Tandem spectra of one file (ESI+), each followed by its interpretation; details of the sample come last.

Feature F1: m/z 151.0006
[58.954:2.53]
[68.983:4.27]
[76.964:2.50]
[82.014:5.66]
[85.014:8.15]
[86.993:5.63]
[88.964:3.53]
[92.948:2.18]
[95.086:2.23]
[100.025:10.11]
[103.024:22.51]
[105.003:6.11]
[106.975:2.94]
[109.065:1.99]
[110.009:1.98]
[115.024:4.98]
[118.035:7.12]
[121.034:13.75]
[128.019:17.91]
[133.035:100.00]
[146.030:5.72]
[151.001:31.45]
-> Reads as magnesium adduct ion (MgC3H8O3Cl+). Estimated probability 0.66. tR 0.8 min.

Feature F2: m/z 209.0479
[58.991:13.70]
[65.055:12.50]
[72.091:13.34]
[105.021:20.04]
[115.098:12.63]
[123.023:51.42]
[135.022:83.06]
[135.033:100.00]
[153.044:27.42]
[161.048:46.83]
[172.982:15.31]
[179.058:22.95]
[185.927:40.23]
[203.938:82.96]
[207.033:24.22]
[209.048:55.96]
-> Reads as calcium adduct ion (CaC9H13O3+). Estimated probability 0.54. tR 0.8 min.

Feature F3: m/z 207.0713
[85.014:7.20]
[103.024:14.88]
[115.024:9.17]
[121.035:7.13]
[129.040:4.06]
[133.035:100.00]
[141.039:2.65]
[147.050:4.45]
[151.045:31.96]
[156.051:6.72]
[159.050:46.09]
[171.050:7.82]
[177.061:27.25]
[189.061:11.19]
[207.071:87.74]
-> Losses from the precursor: H2O to 189.061, CH2O to 177.061. Formula: undetermined. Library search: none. tR 0.8 min.

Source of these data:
MS platform: Q Exactive HF
Sample: run type: blank
Data set: Non-targeted metabolomics of Escherichia coli and Synechococcus elongatus cell extract WT and deltacutA mutant
Accession: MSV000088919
